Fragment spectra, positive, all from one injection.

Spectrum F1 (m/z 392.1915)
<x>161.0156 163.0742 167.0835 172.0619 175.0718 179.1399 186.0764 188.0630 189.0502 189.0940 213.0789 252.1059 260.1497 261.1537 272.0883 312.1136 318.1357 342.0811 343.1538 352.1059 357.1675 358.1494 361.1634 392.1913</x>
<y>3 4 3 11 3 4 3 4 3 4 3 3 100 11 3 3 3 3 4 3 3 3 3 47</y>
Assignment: Likely formula C18H25N5O5 ([M+H]+, ion C18H26N5O5+). Class: Purine nucleosides. This scan alone may not settle the call. Estimated probability 0.91. Elutes at 2.9 min.
Candidates for C18H25N5O5 [M+H]+, with the chance of each: CCCCCC(O)c1cnc2c3ncn(C4OC(CO)C(O)C4O)c3ncn12 (in silico) (17%); CCCCCC(O)C#Cc1nc(N)c2ncn(C3OC(CO)C(O)C3O)c2n1 (10%); none of these (73%)

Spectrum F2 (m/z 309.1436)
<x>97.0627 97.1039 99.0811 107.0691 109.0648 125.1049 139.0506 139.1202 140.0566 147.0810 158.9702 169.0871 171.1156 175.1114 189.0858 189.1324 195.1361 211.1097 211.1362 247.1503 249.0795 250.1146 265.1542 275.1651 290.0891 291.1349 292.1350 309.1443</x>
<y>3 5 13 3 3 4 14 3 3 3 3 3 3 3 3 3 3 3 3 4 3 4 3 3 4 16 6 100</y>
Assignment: Ion formula probably C15H21N2O5+. This scan alone may not settle the call. Elutes at 3.0 min.

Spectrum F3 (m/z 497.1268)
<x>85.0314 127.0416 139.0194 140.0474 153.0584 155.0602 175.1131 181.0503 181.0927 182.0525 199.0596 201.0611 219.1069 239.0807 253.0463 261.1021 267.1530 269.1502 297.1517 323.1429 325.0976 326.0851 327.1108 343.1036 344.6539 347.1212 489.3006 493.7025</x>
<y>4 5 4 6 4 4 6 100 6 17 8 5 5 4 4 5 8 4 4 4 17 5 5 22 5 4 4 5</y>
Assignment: [M+H]+ of C22H24O13; a weak lead is COc1cc(C(=O)OCC2OC(Oc3cc(C(=O)O)ccc3O)C(O)C(O)C2O)cc(OC)c1O or something close to it. Class: Tannins. Estimated probability 0.52. Elutes at 2.9 min.
Peak assignments: 175.1131: C12H15O+; 181.0503: C9H9O4+; 199.0596: C9H11O5+; 201.0611: C5H13O8+; 297.1517: C19H21O3+; 327.1108: C15H19O8+; 343.1036: C15H19O9+

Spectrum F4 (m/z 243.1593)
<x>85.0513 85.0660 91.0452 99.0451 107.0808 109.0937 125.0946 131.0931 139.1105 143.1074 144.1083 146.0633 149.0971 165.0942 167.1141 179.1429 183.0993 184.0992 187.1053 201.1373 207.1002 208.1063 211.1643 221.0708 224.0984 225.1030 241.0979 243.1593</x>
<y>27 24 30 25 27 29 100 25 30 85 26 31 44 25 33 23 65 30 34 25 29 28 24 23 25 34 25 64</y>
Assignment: Ion formula probably C13H23O4+. Much of the strong signal is not assigned to this ion. Elutes at 2.9 min.

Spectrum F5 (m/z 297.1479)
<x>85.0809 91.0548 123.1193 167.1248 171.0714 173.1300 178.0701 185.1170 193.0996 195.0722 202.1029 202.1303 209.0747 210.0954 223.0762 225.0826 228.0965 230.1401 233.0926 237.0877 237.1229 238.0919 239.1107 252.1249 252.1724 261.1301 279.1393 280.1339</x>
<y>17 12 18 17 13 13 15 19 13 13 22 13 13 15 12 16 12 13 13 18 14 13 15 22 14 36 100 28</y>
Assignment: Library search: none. No confident formula. Precursor loses H2O to 279.1393, CH3NO to 252.1249. Elutes at 2.8 min.

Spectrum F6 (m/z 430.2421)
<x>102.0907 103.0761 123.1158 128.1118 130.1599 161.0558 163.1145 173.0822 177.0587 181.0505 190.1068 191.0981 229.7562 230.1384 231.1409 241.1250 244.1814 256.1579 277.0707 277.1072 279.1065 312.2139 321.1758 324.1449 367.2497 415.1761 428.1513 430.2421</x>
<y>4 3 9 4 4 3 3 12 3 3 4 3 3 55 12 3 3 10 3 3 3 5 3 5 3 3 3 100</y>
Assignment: [M+H]+ of C21H35NO8; best candidate, uncertain: COC(=O)CCC(=O)OCCN1C(C)(C)CC(OC(=O)CCC(=O)OC)CC1(C)C. This scan alone may not settle the call. Estimated probability 0.54. Elutes at 2.9 min.
Peak assignments: 102.0907: C5H12NO+; 103.0761: C5H11O2+; 123.1158: C9H15+; 130.1599: C8H20N+; 173.0822: C8H13O4+; 181.0505: C9H9O4+; 190.1068: C8H16NO4+; 230.1384: C11H20NO4+; 279.1065: C11H19O8+; 312.2139: C17H30NO4+; 430.2421: C21H36NO8+ precursor
Candidates for C21H35NO8 [M+H]+, with the chance of each: COC(=O)CCC(=O)OCCN1C(C)(C)CC(OC(=O)CCC(=O)OC)CC1(C)C (54%); none of these (46%)

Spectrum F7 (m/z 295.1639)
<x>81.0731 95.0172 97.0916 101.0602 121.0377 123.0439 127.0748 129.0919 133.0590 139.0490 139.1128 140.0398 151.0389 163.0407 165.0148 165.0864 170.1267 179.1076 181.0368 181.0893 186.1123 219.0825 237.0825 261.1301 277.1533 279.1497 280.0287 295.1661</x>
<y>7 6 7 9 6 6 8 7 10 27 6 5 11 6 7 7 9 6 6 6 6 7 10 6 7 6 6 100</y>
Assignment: Likely formula C15H22N2O4 ([M+H]+, ion C15H23N2O4+). This scan alone may not settle the call. Estimated probability 0.77. Elutes at 2.9 min.
Peak assignments: 101.0602: C5H9O2+; 123.0439: C7H7O2+; 127.0748: C7H11O2+; 129.0919: C7H13O2+; 133.0590: C4H9N2O3+; 139.0490: C6H7N2O2+; 139.1128: C9H15O+; 151.0389: C8H7O3+; 163.0407: C9H7O3+; 165.0864: C5H13N2O4+; 179.1076: C11H15O2+; 186.1123: C9H16NO3+; 277.1533: C15H21N2O3+; 295.1661: C15H23N2O4+ precursor

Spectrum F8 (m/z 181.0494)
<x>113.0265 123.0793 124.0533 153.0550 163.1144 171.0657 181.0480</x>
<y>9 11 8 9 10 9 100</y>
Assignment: Ion formula probably C9H9O4+. Possibly formed in the source. Elutes at 2.9 min.

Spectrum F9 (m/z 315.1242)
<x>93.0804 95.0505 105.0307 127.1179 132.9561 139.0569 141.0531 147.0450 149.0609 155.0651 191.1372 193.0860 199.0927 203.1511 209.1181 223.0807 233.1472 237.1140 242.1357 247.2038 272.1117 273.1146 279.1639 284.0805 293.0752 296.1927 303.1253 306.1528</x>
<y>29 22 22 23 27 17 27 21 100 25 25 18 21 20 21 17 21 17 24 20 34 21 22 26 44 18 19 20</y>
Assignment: Ion formula probably C18H19O5+. This scan alone may not settle the call. Much of the strong signal is not assigned to this ion. Elutes at 3.0 min.

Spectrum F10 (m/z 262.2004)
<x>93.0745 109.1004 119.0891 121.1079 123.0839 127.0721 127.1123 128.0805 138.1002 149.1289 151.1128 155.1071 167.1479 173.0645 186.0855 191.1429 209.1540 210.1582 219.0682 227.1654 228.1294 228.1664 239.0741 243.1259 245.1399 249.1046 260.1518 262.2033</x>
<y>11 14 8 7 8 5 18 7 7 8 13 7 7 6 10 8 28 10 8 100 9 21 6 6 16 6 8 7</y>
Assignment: Ion formula probably C13H28NO4+. This scan alone may not settle the call. Estimated probability 0.80. Elutes at 2.9 min.
Peak assignments: 109.1004: C8H13+; 127.1123: C8H15O+; 151.1128: C10H15O+; 191.1429: C13H19O+; 209.1540: C13H21O2+; 227.1654: C13H23O3+; 262.2033: C13H28NO4+ precursor

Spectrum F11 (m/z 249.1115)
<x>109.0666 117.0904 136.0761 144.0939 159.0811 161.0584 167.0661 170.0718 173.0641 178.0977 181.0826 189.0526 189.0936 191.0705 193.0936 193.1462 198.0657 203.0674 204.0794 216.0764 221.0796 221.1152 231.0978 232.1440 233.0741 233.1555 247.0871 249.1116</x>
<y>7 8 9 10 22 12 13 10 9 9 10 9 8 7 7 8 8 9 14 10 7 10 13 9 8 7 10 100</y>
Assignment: Ion formula probably C14H17O4+. Elutes at 2.9 min.

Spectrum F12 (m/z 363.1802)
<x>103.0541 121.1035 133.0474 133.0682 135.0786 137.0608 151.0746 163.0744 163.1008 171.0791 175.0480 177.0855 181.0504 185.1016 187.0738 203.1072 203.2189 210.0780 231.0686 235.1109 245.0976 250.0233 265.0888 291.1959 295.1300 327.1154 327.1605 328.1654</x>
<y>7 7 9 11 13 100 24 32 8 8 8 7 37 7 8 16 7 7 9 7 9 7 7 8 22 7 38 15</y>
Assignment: Likely Secoisolariciresinol, COc1cc(CC(CO)C(CO)Cc2ccc(O)c(OC)c2)ccc1O (C20H26O6, [M+H]+). Estimated probability 0.77. Elutes at 3.0 min.
Peak assignments: 103.0541: C8H7+; 137.0608: C8H9O2+ from *Cc1ccc(O)c(OC)c1; 151.0746: C9H11O2+; 163.0744: C10H11O2+; 171.0791: C12H11O+; 181.0504: C9H9O4+; 187.0738: C12H11O2+; 203.1072: C13H15O2+; 235.1109: C17H15O+; 245.0976: C18H13O+; 265.0888: C17H13O3+; 291.1959: C18H27O3+; 295.1300: C19H19O3+; 327.1605: C20H23O4+
Candidates for C20H26O6 [M+H]+, with the chance of each: Secoisolariciresinol, COc1cc(CC(CO)C(CO)Cc2ccc(O)c(OC)c2)ccc1O (77%); Tetrahydrodehydrodiconiferyl alcohol, COc1cc(CC(CO)c2cc(CCCO)cc(OC)c2O)ccc1O (4%); none of these (19%)

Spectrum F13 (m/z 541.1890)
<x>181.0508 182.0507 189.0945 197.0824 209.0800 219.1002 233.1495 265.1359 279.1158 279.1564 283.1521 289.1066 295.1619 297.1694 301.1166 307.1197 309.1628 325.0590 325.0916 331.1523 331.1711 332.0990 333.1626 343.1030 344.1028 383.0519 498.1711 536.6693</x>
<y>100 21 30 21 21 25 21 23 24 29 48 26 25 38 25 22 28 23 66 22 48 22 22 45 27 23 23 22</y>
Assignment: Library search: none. No confident formula. Elutes at 2.9 min.

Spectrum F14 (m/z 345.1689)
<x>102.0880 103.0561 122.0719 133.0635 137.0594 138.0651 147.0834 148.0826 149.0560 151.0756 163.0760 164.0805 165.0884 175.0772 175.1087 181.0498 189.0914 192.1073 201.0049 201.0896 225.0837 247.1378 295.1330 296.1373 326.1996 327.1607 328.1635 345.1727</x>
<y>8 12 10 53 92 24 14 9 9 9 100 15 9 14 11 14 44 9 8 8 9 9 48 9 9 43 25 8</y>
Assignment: [M+H-H2O]+ of C20H26O6; best candidate, uncertain: Secoisolariciresinol, COc1cc(CC(CO)C(CO)Cc2ccc(O)c(OC)c2)ccc1O. Class: Dibenzylbutane lignans. Estimated probability 0.56. Elutes at 3.0 min.
Peak assignments: 103.0561: C8H7+; 133.0635: C9H9O+; 137.0594: C8H9O2+; 151.0756: C9H11O2+; 163.0760: C10H11O2+; 175.0772: C11H11O2+; 181.0498: C9H9O4+; 189.0914: C12H13O2+; 201.0896: C13H13O2+; 295.1330: C19H19O3+; 327.1607: C20H23O4+; 345.1727: C20H25O5+ precursor
Candidates, with the chance of each: Secoisolariciresinol, COc1cc(CC(CO)C(CO)Cc2ccc(O)c(OC)c2)ccc1O as [M+H-H2O]+ (56%); 3,4-Divanillyltetrahydrofuran, COc1cc(CC2COCC2Cc2ccc(O)c(OC)c2)ccc1O as [M+H]+ (20%); none of these (24%)

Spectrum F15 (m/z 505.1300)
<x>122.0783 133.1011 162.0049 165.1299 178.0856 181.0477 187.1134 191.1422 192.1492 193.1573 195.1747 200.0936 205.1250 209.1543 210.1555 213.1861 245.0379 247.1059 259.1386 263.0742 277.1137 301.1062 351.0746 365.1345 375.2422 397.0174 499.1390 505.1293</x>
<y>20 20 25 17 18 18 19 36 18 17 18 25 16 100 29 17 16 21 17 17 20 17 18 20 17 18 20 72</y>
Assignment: Ion formula C22H26NaO12+; adduct and structure open. This ion alone may not settle the call. Elutes at 2.9 min.

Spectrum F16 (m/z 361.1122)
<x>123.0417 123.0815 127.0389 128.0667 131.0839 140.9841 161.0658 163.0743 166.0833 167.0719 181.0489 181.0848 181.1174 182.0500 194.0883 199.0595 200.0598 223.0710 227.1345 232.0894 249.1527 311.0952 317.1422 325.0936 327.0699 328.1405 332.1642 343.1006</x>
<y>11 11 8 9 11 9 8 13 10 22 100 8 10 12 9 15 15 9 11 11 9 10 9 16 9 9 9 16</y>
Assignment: Ion formula probably C15H21O10+. Estimated probability 0.60. Elutes at 2.9 min.
Peak assignments: 123.0815: C8H11O+; 127.0389: C6H7O3+; 131.0839: C10H11+; 163.0743: C10H11O2+; 167.0719: C9H11O3+; 181.0489: C9H9O4+; 181.0848: C10H13O3+; 199.0595: C9H11O5+; 311.0952: C11H19O10+; 325.0936: C15H17O8+; 327.0699: C14H15O9+; 343.1006: C15H19O9+
Candidates for C15H20O10 [M+H]+, with the chance of each: COc1cc(C(=O)OCC2OC(O)C(O)C(O)C2O)cc(OC)c1O (20%); none of these (80%)

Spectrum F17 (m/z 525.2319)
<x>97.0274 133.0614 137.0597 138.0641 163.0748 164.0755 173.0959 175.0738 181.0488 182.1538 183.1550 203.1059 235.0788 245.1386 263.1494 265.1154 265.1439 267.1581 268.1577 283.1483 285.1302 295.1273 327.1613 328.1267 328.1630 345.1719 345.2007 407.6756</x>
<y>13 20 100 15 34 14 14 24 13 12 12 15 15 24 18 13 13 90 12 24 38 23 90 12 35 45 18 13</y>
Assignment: Ion formula probably C26H37O11+. Estimated probability 0.61. Elutes at 3.0 min.
Peak assignments: 97.0274: C5H5O2+; 137.0597: C8H9O2+; 163.0748: C10H11O2+; 173.0959: C12H13O+; 175.0738: C11H11O2+; 181.0488: C9H9O4+; 203.1059: C13H15O2+; 235.0788: C9H15O7+; 245.1386: C12H21O5+; 263.1494: C12H23O6+; 265.1439: C15H21O4+; 267.1581: C15H23O4+; 283.1483: C22H19+; 345.1719: C20H25O5+
Candidates for C26H36O11 [M+H]+, with the chance of each: Secoisolariciresinol monoglucoside, COc1cc(CC(CO)C(COC2OC(CO)C(O)C(O)C2O)Cc2ccc(O)c(OC)c2)ccc1O (38%); COc1cc(CC(CO)C(CO)Cc2ccc(OC3OC(CO)C(O)C(O)C3O)c(OC)c2)ccc1O (4%); none of these (58%)

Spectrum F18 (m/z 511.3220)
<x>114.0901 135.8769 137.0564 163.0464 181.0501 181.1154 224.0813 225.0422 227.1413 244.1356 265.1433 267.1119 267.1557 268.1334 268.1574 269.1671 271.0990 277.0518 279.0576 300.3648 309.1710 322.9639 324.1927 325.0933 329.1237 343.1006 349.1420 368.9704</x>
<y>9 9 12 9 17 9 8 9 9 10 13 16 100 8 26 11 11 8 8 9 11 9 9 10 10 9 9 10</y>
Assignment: Ion formula C26H48NaO8+; adduct and structure open. This scan alone may not settle the call. Estimated probability 0.96. Elutes at 3.0 min.
Peak assignments: 137.0564: C6H10NaO2+; 181.0501: C9H9O4+; 267.1557: C13H24NaO4+; 309.1710: C15H26NaO5+; 329.1237: C13H22NaO8+

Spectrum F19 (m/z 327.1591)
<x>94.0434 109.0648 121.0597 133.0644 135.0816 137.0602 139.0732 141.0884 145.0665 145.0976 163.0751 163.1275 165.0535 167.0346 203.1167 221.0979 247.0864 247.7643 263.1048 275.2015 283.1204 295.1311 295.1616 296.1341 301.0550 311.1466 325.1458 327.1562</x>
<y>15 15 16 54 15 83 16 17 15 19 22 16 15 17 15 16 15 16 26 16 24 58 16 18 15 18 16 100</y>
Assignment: Ion formula C20H23O4+; adduct and structure open. Possibly formed in the source. Elutes at 3.0 min.

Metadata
Source given for the study: Homo sapiens
Acquired on: maXis
Preparation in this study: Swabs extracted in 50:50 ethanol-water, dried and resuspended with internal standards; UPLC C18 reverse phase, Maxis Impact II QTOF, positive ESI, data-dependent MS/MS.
Material: shirt swab
Time: Week 11
Method: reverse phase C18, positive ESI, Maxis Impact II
Title: Lululemon clothes study
